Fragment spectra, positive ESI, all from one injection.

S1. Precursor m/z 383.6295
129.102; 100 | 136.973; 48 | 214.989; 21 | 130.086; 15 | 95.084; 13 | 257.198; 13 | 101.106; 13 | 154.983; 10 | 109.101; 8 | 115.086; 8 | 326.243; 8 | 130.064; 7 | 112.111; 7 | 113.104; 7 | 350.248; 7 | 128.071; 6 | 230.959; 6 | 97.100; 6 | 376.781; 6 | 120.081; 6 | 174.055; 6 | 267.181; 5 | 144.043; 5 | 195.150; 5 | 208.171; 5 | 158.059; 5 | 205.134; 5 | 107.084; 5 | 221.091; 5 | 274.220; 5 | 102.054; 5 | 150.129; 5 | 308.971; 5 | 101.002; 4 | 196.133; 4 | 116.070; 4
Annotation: Low-mass fragments fit 115.086 C5H11N2O+, 112.111 C7H14N+, 101.106 C5H13N2+, 97.100 C7H13+. Retention time: 6.9 min.

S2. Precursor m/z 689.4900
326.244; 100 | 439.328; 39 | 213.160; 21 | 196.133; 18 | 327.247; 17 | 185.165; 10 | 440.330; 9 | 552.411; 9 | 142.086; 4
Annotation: Likely formula C37H64N6O6 ([M+H]+, ion C37H65N6O6+). Retention time: 6.9 min.
Peak assignments: 142.086 C7H12NO2+ | 185.165 C10H21N2O+ | 196.133 C11H18NO2+ | 213.160 C11H21N2O2+
Candidates for C37H64N6O6 [M+H]+, with the chance of each: CNC(C(=O)NC(C(=O)N(C)C(C(=O)N(C)C(C(=O)N(C)C(C(=O)NCCc1ccc(O)cc1)C(C)C)C(C)C)C(C)C)C(C)C)C(C)C: 0.08 | CNC(C(=O)NC(C(=O)N(C)C(C(=O)N(C)C(C(=O)N(C)C(C(=O)NCC(O)c1ccccc1)C(C)C)C(C)C)C(C)C)C(C)C)C(C)C: 0.07 | CNC(C(=O)NC(C(=O)N(C)C(C(=O)N(C)C(C(=O)N(C)C(C(=O)NCCc1ccccc1O)C(C)C)C(C)C)C(C)C)C(C)C)C(C)C (in silico): 0.05 | CNC(C(=O)NC(C(=O)N(C)C(C(=O)N(C)C(C(=O)N(C)C(C(=O)NCCc1cccc(O)c1)C(C)C)C(C)C)C(C)C)C(C)C)C(C)C (in silico): 0.03 | other: 0.77

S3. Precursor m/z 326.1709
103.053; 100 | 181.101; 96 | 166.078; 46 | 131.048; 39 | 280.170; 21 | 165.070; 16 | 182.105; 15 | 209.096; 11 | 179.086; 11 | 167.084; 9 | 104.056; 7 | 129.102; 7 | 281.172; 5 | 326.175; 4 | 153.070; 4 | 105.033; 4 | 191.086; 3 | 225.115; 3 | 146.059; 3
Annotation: Likely calcium adduct ion: CaC14H31O4Na+. Retention time: 6.9 min.

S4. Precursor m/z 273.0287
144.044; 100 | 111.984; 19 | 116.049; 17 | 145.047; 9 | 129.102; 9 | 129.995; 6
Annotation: Likely Indolokine A5, O=C(O)c1csc(C(=O)c2c[nH]c3ccccc23)n1 (C13H8N2O3S, [M+H]+). Likely class: Indoles and derivatives. Retention time: 6.9 min.
Peak assignments: 111.984 C4H2NOS+ | 116.049 C8H6N+ from *c1c[nH]c2ccccc12 | 129.995 C4H4NO2S+ from *c1nc(C(=O)O)cs1 | 144.044 C9H6NO+ from *C(=O)c1c[nH]c2ccccc12
Candidates for C13H8N2O3S [M+H]+, with the chance of each: Indolokine A5, O=C(O)c1csc(C(=O)c2c[nH]c3ccccc23)n1: 0.73 | 1H-indole-3-carbonyl 1,3-thiazole-4-carboxylate, O=C(OC(=O)c1c[nH]c2ccccc12)c1cscn1: 0.03 | other: 0.24

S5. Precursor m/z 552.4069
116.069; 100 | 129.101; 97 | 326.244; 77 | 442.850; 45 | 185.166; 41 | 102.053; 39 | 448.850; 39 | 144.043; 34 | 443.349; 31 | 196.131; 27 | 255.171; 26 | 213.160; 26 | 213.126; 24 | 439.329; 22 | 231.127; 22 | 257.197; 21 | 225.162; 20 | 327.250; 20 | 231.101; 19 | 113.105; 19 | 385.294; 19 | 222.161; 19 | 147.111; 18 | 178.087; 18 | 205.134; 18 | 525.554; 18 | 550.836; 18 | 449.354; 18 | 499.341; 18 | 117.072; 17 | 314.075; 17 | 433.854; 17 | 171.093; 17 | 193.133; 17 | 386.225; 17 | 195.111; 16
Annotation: Low-mass fragments fit 116.069 C5H10NO2+, 113.105 C6H13N2+, 102.053 C4H8NO2+. Retention time: 6.9 min.

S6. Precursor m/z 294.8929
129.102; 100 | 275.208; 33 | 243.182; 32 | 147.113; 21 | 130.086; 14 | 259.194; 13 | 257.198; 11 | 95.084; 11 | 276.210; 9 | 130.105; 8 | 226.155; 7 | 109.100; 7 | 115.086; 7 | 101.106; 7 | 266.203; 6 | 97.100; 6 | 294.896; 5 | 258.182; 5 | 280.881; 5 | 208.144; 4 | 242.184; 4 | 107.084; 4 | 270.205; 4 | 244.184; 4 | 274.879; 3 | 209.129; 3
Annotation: Unknown. Retention time: 7.0 min.

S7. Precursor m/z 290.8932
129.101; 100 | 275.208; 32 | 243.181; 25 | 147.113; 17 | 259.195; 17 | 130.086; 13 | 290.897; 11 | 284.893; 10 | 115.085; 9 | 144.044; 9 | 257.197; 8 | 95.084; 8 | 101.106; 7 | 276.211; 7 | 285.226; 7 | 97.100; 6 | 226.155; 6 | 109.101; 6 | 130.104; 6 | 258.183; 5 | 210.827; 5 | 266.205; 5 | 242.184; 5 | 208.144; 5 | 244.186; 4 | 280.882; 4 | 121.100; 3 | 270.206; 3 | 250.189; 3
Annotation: Not annotated. Retention time: 7.0 min.

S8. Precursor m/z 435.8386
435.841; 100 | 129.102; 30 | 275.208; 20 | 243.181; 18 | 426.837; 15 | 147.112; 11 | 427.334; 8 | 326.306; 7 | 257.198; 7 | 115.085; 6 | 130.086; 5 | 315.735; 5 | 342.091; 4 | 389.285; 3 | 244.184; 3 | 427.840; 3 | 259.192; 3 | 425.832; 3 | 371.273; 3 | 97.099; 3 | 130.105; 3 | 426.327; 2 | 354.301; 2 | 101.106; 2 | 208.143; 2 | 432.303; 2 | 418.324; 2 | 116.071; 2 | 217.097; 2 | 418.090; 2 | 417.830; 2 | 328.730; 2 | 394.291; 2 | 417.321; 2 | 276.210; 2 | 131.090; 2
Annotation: Low-mass fragments fit 116.071 C5H10NO2+, 115.085 C5H11N2O+, 101.106 C5H13N2+, 97.099 C7H13+. Retention time: 7.0 min.

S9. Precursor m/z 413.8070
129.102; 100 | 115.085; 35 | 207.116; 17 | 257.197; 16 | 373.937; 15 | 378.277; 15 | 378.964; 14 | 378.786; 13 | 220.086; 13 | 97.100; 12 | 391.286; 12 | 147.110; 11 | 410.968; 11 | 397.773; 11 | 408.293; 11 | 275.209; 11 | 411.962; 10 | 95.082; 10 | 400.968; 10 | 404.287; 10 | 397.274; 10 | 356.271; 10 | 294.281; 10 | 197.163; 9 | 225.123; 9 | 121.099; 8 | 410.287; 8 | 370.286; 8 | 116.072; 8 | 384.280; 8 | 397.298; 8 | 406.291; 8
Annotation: Low-mass fragments fit 147.110 C6H15N2O2+, 115.085 C5H11N2O+, 97.100 C7H13+. Retention time: 7.0 min.

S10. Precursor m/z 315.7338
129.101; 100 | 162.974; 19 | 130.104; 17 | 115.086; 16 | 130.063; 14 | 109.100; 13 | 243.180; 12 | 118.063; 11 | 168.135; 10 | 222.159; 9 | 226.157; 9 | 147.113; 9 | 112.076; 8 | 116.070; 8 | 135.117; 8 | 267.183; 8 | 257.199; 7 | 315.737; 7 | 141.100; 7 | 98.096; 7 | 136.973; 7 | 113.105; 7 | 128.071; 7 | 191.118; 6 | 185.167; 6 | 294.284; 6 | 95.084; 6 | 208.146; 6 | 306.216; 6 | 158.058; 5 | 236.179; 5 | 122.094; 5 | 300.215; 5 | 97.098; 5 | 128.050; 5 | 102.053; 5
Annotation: Low-mass fragments fit 115.086 C5H11N2O+, 113.105 C6H13N2+, 98.096 C6H12N+. Retention time: 7.0 min.

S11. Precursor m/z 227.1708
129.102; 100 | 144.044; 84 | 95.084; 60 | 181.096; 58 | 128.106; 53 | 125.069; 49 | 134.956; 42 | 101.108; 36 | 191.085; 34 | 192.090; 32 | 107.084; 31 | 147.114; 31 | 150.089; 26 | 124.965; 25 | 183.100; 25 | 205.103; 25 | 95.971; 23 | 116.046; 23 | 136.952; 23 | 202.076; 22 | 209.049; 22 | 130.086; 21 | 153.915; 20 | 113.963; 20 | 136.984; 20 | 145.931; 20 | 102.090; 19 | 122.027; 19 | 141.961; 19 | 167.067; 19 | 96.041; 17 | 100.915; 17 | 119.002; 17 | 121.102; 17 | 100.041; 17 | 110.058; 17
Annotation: Low-mass fragments fit 101.108 C5H13N2+. Retention time: 7.1 min.

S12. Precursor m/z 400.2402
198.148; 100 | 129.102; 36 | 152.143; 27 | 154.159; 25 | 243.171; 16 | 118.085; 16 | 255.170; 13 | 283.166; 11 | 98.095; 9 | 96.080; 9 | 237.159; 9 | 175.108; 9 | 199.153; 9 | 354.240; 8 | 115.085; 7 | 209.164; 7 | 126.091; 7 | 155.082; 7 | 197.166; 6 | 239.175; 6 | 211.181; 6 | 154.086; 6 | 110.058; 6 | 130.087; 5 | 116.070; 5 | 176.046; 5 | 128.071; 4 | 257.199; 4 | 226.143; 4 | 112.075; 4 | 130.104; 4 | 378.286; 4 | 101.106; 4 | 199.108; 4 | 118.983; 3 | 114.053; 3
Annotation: Formula candidates: C19H34N3O6+ 0.13. Low-mass fragments fit 154.159 C10H20N+, 152.143 C10H18N+, 118.085 C5H12NO2+, 115.085 C5H11N2O+, 98.095 C6H12N+. Retention time: 7.1 min.

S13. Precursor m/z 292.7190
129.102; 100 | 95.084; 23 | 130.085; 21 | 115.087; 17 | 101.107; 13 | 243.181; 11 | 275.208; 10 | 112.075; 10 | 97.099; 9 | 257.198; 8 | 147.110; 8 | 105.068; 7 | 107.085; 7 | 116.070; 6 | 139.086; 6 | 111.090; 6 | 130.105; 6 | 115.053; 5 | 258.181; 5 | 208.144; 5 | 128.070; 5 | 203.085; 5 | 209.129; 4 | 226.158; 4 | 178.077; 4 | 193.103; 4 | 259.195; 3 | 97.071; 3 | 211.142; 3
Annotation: Not annotated. Retention time: 7.1 min.

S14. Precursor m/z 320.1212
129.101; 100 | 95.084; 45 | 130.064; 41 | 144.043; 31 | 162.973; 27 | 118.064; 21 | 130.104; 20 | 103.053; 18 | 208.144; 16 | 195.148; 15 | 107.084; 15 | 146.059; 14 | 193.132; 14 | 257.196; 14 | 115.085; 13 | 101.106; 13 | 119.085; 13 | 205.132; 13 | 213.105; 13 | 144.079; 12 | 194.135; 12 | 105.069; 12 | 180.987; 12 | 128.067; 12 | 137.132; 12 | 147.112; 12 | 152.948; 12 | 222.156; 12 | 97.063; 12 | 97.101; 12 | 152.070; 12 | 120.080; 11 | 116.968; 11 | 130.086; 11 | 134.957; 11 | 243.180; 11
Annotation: Ion formula probably C15H18N3O5+. This spectrum alone may not be enough to confirm it. Retention time: 7.1 min.
Peak assignments: 95.084 C7H11+ | 97.063 C6H9O+ | 97.101 C7H13+ | 101.106 C5H13N2+ | 103.053 C8H7+ | 105.069 C8H9+ | 107.084 C8H11+ | 115.085 C5H11N2O+ | 118.064 C8H8N+ | 119.085 C9H11+ | 120.080 C8H10N+ | 130.064 C9H8N+ | 130.086 C6H12NO2+ | 144.043 C9H6NO+ | 144.079 C10H10N+ | 146.059 C9H8NO+ | 152.070 C8H10NO2+ | 205.132 C12H17N2O+

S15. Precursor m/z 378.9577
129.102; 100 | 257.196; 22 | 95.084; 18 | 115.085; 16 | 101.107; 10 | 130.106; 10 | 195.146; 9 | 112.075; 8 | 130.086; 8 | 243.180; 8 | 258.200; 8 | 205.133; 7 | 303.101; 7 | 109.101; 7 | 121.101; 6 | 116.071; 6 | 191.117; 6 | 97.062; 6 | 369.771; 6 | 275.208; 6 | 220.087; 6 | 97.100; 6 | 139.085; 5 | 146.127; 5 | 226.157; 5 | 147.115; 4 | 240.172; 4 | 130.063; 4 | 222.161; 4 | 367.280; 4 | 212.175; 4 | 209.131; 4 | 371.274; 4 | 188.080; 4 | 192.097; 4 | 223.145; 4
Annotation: Low-mass fragments fit 146.127 C6H16N3O+, 121.101 C9H13+, 116.071 C5H10NO2+, 115.085 C5H11N2O+, 109.101 C8H13+, 101.107 C5H13N2+, 97.100 C7H13+. Retention time: 7.1 min.

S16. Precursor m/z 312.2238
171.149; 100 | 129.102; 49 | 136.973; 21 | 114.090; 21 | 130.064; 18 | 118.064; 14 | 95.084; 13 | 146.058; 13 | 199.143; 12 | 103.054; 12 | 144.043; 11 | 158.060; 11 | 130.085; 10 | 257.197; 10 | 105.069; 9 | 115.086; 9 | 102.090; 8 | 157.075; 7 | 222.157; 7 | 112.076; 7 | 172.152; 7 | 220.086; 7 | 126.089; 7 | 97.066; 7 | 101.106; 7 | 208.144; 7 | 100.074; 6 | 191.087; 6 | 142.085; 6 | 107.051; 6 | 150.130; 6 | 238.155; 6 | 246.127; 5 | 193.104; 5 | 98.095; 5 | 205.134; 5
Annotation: Low-mass fragments fit 115.086 C5H11N2O+, 101.106 C5H13N2+, 97.066 C6H9O+. Retention time: 7.2 min.

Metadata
Organism: Photorhabdus or Xenorhabdus
MS platform: impact
Preparation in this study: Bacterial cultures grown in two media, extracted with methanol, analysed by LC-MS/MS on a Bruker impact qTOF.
Material: bacterial culture extract
Extract: methanol
Method: Bruker impact qTOF LC-MS/MS
Dataset: PhotoXeno Thai screen
